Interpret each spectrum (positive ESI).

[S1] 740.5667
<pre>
mz:95.0853 ab:0.06 <C7H11+>
mz:109.0656 ab:0.04 <C7H9O+>
mz:135.1162 ab:0.07 <C10H15+>
mz:137.1302 ab:0.06
mz:161.1318 ab:0.25 <C12H17+>
mz:179.1428 ab:0.23 <C12H19O+>
mz:202.1200 ab:0.05
mz:251.1608 ab:0.10
mz:253.1808 ab:0.07 <C15H25O3+>
mz:267.1963 ab:0.12 <C16H27O3+>
mz:299.2218 ab:0.06 <C17H31O4+>
mz:424.2145 ab:0.05
mz:431.3146 ab:0.25
mz:432.3186 ab:0.08
mz:463.3418 ab:0.55 <C28H47O5+>
mz:464.2056 ab:0.05
mz:464.3445 ab:0.18
mz:495.3683 ab:1.00 <C29H51O6+>
mz:496.3701 ab:0.35
mz:497.3732 ab:0.06
mz:517.3484 ab:0.26
mz:740.5668 ab:0.19 <C42H78NO9+ (precursor)>
</pre>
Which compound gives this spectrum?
C42H78NO9+; most likely C42H74O9 as [M+NH4]+. No structure assigned. Likely class: Glycerolipids. This ion alone may not settle the call. (p = 0.89). RT = 11.5 min

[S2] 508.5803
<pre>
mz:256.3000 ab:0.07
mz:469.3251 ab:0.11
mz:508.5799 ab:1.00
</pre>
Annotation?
Ion formula probably C35H74N+. A better scan would help confirm this. RT = 11.0 min

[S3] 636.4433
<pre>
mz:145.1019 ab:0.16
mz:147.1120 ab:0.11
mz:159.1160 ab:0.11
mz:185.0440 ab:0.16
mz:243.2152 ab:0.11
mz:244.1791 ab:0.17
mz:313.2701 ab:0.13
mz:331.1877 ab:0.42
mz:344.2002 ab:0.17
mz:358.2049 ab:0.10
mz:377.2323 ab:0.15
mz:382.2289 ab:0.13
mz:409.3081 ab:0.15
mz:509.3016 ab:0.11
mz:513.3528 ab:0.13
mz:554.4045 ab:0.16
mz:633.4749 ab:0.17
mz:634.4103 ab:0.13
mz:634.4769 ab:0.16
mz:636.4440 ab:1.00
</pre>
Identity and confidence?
Small ions: 147.1120 C6H15N2O2+, 145.1019 C11H13+. RT = 11.1 min

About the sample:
Organism: Cyanobacteria
Mass spectrometer: maXis
Study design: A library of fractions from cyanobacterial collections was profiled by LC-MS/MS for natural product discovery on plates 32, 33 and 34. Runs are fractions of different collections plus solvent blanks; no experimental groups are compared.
Project: Cyanobacteria Plate 32 33 34
